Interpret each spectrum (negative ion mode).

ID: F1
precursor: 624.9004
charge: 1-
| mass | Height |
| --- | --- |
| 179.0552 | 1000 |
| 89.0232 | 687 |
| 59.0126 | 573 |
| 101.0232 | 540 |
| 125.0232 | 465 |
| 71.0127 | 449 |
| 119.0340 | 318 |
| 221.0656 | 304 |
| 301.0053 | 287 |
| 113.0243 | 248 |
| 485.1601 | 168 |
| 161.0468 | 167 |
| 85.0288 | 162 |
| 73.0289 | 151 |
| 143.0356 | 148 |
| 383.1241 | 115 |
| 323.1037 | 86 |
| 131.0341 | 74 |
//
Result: No confident match or formula. The spectrum may be mixed. Retention 4.8 min. CE 40.

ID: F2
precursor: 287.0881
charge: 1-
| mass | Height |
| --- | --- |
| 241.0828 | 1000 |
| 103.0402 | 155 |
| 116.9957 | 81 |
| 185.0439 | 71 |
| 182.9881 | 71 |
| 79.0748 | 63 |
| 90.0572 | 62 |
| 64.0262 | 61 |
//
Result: Ion formula probably C11H15N2O7-. Retention 4.8 min. CE 40.

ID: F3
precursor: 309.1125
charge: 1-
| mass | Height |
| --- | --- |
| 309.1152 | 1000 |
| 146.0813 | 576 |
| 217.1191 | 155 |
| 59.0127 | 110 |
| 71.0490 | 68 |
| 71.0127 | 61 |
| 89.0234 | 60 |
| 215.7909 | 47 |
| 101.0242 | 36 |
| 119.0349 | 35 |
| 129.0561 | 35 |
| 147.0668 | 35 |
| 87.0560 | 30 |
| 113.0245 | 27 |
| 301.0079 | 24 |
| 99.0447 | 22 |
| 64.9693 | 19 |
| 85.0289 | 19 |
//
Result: Unknown. Retention 4.8 min. CE 40.

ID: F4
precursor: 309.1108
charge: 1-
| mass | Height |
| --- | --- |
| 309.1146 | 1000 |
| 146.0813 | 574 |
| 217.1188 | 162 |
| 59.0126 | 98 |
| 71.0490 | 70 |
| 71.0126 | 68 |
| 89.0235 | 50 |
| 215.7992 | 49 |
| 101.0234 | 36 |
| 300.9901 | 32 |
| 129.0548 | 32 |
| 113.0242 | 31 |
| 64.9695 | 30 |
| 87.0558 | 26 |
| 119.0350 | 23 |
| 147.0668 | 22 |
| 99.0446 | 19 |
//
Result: Unassigned. Retention 4.8 min. CE 40.

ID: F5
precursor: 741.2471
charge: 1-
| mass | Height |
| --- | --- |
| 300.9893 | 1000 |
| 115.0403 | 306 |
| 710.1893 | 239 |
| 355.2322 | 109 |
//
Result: Ion formula probably C30H45O21-. This ion alone may not settle the call. Retention 4.8 min. CE 40.

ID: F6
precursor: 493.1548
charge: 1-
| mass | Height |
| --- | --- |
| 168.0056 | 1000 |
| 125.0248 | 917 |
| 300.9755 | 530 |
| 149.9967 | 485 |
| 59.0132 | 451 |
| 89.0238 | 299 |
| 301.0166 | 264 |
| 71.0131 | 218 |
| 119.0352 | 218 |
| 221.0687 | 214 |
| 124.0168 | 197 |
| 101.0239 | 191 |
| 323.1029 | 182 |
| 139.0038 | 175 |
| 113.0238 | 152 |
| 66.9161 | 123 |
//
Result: Composition C20H29O14-; not identified further. This scan alone may not settle the call. The spectrum may be mixed. Retention 4.8 min. CE 40.

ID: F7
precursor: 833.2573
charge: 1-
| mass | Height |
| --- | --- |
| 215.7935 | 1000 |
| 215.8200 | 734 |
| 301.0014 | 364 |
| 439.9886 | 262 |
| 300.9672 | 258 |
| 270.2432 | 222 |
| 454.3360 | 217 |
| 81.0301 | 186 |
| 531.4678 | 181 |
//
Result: Ion formula probably C32H49O25-. This ion alone may not settle the call. Some main peaks are unassigned, so the spectrum may be mixed. Retention 4.8 min. CE 40.

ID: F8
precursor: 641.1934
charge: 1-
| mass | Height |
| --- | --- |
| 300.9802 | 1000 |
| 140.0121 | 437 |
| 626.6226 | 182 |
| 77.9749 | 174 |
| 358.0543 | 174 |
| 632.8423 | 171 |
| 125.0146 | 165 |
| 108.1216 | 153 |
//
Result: Composition C25H37O19-; not identified further. This ion alone may not settle the call. Retention 4.8 min. CE 40.

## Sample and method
Organism or sample type: Triticum aestivum
Mass spectrometer: Thermo Q Exactive HF-X Orbitrap
Study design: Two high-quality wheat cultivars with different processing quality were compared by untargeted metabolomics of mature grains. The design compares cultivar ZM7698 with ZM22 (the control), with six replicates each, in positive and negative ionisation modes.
This injection: material: grain; extract: 80% methanol; method: negative polarity, C18; strain: Zhengmai 7698; chromatography: Reversed phase; Thermo Hypersil GOLD C18 (100 x 2.1mm, 1.9um)
Data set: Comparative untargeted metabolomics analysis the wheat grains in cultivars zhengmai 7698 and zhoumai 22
